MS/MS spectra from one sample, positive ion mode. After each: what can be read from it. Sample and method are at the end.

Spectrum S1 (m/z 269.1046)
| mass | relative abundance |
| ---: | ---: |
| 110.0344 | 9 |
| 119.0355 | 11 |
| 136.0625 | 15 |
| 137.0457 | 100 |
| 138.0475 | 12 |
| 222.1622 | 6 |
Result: Formula candidates: C14H13N4O2+ (score 0.30, explains 80%). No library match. Eluted at 4.6 min.

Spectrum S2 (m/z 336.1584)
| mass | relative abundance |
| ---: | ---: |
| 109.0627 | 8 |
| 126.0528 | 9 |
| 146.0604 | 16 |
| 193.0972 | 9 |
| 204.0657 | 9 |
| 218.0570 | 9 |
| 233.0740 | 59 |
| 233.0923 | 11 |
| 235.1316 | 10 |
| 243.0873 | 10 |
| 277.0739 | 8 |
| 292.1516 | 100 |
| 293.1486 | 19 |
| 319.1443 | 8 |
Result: Mass differences fit HNCO to 293.1486. Formula candidates: C16H22N3O5+ (score 0.50, explains 77%). The first would be C16H21N3O5 as [M+H]+. Under C16H22N3O5+: peaks explained: 293.1486 C15H21N2O4+, 233.0923 C12H13N2O3+, 233.0740 C15H9N2O+, 218.0570 C10H8N3O3+, 204.0657 C11H10NO3+, 193.0972 C10H13N2O2+, 146.0604 C9H8NO+. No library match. Eluted at 5.1 min.

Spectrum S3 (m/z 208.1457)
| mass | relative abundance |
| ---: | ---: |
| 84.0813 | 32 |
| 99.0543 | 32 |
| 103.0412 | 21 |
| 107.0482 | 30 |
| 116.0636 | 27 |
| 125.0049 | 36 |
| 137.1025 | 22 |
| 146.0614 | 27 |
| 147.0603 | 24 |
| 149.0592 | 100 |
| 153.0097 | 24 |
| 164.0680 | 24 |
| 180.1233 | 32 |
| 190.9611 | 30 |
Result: Fragments with one fitting formula: 84.0813 C5H10N+. Commonly read as 84.0813 (lysine or pipecolate immonium), though other structures fit. No confident formula. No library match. Eluted at 5.1 min.

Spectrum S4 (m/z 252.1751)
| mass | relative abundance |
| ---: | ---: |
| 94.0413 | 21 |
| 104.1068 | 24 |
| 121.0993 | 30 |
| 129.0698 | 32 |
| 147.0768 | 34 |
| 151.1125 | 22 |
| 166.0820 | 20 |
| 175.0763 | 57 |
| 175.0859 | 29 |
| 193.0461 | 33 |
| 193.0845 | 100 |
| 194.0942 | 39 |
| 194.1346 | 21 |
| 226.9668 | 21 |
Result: Fragments with one fitting formula: 104.1068 C5H14NO+. Commonly read as 104.1068 (choline), though other structures fit. No confident formula. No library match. Eluted at 6.0 min.

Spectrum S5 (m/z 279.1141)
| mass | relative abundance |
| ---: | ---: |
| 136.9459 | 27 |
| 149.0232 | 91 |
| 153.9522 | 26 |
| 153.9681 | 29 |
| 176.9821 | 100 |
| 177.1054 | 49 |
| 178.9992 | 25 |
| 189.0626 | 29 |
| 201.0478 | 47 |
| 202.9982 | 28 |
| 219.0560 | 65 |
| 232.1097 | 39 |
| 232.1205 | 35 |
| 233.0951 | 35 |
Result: Formula candidates: C9H19N4O4S+ (score 0.29, explains 69%). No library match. Eluted at 6.2 min.

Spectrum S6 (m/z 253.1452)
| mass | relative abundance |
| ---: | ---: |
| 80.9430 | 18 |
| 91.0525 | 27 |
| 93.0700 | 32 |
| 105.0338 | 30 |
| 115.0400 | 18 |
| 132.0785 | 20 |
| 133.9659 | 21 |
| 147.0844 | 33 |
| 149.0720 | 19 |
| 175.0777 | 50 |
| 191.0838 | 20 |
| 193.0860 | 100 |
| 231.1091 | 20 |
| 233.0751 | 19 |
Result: Ion formula probably C14H21O4+. Some main peaks are unassigned, so the spectrum may be mixed. Eluted at 6.3 min.

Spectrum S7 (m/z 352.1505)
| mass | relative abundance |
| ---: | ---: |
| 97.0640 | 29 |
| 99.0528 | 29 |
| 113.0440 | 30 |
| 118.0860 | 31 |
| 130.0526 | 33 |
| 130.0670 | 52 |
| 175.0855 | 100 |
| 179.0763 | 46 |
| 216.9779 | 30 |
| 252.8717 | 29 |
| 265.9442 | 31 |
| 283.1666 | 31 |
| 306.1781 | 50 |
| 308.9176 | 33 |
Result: Fragments with one fitting formula: 118.0860 C5H12NO2+. No confident formula. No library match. Eluted at 7.5 min.

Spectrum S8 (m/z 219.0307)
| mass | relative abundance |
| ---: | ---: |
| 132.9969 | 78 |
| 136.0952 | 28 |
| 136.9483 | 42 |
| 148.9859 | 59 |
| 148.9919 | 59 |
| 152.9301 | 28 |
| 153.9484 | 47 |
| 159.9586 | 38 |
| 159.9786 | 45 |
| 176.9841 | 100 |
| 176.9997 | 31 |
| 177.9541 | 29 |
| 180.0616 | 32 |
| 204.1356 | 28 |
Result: No confident formula. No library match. Eluted at 11.8 min.
